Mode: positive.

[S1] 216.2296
199.225 : 13; 198.221 : 100 C13H28N+ (H2O lost); 192.091 : 4; 191.084 : 9; 111.115 : 4 C8H15+; 97.099 : 23 C7H13+
Annotation?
Tentatively the lipid SPB 13:0;O (C13H29NO, [M+H]+). This scan alone may not settle the call. Elutes at 490 s.

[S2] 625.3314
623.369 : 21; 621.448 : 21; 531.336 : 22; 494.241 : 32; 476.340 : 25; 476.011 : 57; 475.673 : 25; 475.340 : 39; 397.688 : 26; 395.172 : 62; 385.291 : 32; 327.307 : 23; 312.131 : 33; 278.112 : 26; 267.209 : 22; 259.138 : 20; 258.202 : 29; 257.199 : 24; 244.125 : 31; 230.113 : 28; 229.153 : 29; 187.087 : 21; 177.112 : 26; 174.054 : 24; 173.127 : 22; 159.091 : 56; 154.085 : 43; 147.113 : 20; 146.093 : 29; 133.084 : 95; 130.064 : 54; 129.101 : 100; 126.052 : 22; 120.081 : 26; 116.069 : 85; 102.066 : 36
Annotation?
By mass alone: 130.064 C9H8N+, 116.069 C5H10NO2+. No formula scored well. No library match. Elutes at 455 s.

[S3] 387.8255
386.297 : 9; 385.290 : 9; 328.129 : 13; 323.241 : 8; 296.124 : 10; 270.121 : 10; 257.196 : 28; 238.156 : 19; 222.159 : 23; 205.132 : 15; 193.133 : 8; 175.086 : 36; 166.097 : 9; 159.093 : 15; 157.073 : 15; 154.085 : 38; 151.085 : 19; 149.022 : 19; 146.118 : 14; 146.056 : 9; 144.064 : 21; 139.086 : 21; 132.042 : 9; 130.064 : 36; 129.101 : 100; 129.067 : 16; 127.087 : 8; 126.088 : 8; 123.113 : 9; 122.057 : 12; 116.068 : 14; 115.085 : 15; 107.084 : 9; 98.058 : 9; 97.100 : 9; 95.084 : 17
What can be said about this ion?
By mass alone: 146.118 C7H16NO2+, 127.087 C6H11N2O+, 116.068 C5H10NO2+, 115.085 C5H11N2O+, 97.100 C7H13+. No formula scored well. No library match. Elutes at 447 s.

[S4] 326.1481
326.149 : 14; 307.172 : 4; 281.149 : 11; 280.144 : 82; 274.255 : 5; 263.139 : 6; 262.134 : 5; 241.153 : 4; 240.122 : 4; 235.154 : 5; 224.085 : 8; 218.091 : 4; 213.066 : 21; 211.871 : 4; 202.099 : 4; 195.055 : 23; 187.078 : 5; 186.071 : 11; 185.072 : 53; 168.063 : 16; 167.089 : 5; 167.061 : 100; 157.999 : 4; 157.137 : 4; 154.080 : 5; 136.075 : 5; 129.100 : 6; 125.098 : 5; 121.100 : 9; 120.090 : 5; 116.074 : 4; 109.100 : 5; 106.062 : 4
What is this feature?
Likely formula C18H19N3O3 ([M+H]+, ion C18H20N3O3+). Elutes at 535 s.

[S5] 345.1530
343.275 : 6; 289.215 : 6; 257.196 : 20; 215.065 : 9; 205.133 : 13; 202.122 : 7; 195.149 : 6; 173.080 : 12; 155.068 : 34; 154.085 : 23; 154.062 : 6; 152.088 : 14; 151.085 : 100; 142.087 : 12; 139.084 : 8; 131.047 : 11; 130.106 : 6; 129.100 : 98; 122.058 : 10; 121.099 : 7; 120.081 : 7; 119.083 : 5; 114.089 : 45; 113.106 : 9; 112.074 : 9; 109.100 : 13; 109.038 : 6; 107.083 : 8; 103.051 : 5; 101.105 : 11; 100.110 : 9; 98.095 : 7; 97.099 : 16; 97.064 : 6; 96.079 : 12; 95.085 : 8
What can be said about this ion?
By mass alone: 113.106 C6H13N2+, 101.105 C5H13N2+, 100.110 C6H14N+, 98.095 C6H12N+, 97.099 C7H13+. Ranked ion formulas (unconfirmed): C17H21N4O4+ 0.25. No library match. Elutes at 436 s.

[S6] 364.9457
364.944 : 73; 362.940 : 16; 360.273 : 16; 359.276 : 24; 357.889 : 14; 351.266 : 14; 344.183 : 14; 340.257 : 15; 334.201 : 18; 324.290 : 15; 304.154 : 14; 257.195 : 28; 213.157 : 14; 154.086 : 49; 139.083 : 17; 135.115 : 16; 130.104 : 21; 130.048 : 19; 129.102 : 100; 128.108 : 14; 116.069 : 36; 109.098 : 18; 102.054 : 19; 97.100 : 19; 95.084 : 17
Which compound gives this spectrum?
By mass alone: 116.069 C5H10NO2+, 102.054 C4H8NO2+, 97.100 C7H13+. No formula scored well. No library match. Elutes at 414 s.

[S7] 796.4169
796.420 : 100 C38H59N7NaO10+ (precursor); 778.409 : 3 C38H57N7NaO9+ (H2O lost); 753.397 : 2; 752.394 : 4; 685.340 : 2; 684.340 : 7; 683.337 : 17; 665.325 : 2; 639.310 : 3; 638.333 : 2; 637.331 : 3; 570.252 : 6; 531.263 : 3; 530.262 : 5; 526.228 : 1; 524.246 : 2; 514.255 : 2; 513.253 : 7; 512.250 : 12; 432.197 : 2; 431.192 : 6; 415.189 : 2; 414.184 : 9; 413.181 : 17; 330.145 : 2; 313.138 : 2; 312.135 : 4; 297.127 : 2; 296.125 : 5; 270.123 : 3; 260.139 : 2; 245.186 : 2; 160.094 : 2; 159.092 : 4; 144.064 : 1 C6H10NO3+; 130.064 : 5 C9H8N+
Annotation?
Tentative composition C38H59N7NaO10+. This ion alone may not settle the call. Elutes at 430 s.

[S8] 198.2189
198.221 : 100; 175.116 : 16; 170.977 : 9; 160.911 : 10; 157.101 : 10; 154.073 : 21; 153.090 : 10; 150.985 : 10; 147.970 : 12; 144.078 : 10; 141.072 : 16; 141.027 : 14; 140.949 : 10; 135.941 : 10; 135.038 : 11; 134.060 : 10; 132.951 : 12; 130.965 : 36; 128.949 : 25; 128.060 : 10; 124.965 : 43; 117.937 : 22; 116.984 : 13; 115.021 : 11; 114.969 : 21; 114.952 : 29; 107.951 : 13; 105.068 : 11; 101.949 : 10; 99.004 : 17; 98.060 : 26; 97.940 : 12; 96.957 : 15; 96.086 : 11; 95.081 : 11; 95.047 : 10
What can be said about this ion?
Tentative composition C13H28N+. This scan alone may not settle the call. Some main peaks are unassigned, so the spectrum may be mixed. Elutes at 489 s.

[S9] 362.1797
281.099 : 28 C14H17O6+ (C2H11NO2 lost); 259.118 : 10; 257.199 : 7; 241.107 : 10; 195.062 : 22 C10H11O4+; 173.082 : 17; 157.065 : 4 C11H9O+; 156.074 : 5; 155.069 : 100 C8H11O3+; 154.085 : 24 C8H12NO2+; 151.084 : 6; 131.069 : 5 C6H11O3+; 129.101 : 41; 129.068 : 7 C10H9+; 122.058 : 13; 112.075 : 6; 95.084 : 7 C7H11+
Which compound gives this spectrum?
Tentative composition C16H28NO8+. This ion alone may not settle the call. Elutes at 436 s.

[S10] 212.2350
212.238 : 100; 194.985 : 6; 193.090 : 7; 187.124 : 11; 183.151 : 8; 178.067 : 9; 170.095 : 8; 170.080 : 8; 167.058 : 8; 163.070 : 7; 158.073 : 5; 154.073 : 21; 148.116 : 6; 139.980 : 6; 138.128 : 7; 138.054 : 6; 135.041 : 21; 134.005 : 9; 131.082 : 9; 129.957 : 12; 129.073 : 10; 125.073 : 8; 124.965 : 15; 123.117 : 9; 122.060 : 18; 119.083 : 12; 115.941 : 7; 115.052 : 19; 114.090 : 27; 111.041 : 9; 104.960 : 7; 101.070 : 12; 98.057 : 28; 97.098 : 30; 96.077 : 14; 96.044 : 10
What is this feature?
By mass alone: 97.098 C7H13+. No formula scored well. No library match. Elutes at 520 s.

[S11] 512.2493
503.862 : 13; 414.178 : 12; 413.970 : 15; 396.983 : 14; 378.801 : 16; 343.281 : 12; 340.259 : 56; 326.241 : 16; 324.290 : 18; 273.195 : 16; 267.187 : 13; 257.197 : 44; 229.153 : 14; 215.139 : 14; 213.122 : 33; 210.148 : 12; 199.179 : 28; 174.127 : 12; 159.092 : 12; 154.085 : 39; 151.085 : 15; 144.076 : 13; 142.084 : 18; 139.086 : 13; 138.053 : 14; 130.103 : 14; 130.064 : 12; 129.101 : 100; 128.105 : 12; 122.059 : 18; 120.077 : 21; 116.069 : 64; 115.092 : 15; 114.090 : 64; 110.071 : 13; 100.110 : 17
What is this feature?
By mass alone: 116.069 C5H10NO2+, 100.110 C6H14N+. No formula scored well. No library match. Elutes at 434 s.

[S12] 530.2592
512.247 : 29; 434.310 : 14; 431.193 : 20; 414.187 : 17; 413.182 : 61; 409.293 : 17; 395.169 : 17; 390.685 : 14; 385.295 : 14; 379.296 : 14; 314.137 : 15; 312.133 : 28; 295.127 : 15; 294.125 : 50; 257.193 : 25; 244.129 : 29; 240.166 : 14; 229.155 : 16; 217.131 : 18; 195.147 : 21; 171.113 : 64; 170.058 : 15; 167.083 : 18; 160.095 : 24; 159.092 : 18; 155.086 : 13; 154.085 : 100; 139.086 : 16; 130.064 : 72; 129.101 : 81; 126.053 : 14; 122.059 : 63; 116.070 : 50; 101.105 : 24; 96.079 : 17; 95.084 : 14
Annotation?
Precursor loses H2O to 512.247. By mass alone: 116.070 C5H10NO2+, 101.105 C5H13N2+. Ranked ion formulas (unconfirmed): C26H36N5O7+ 0.14. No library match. Elutes at 432 s.

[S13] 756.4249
625.334 : 8; 513.253 : 7; 512.249 : 27; 496.245 : 4; 495.242 : 26; 494.239 : 93; 414.185 : 7; 413.181 : 33; 396.174 : 21; 395.171 : 100; 369.191 : 4; 369.155 : 6; 313.137 : 8; 312.134 : 45; 278.113 : 24; 270.123 : 18; 266.113 : 9; 253.097 : 10; 245.185 : 9; 201.123 : 5 C9H17N2O3+; 187.086 : 8 C11H11N2O+; 160.095 : 7; 159.091 : 63 C10H11N2+; 153.065 : 6 C7H9N2O2+; 130.064 : 17 C9H8N+; 126.054 : 9 C6H8NO2+
Identity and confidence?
Likely formula C38H57N7O9 ([M+H]+, ion C38H58N7O9+). Elutes at 452 s.

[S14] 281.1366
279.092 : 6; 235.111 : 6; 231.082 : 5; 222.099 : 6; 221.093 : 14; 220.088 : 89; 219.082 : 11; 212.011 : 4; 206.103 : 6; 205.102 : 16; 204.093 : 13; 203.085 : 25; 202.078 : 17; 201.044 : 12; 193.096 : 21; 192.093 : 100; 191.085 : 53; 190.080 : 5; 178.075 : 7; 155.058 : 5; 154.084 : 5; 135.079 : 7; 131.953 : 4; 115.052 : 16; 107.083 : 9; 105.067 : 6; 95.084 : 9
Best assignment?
Tentative composition C15H21O5+. This scan alone may not settle the call. Some main peaks are unassigned, so the spectrum may be mixed. Elutes at 531 s.

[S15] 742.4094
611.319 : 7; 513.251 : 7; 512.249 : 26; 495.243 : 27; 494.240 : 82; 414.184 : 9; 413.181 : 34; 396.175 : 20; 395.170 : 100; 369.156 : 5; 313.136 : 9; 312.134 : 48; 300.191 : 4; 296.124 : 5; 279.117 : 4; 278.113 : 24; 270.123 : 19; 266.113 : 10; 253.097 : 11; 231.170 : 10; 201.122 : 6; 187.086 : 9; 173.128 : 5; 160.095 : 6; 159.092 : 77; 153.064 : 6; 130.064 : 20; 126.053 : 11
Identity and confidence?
No formula scored well. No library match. Elutes at 432 s.

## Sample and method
Species: Xenorhabdus
Acquired on: impact
Preparation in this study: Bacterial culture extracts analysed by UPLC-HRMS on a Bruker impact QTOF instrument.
Title: Xenorhabdus Photorhabdus GoetheUni
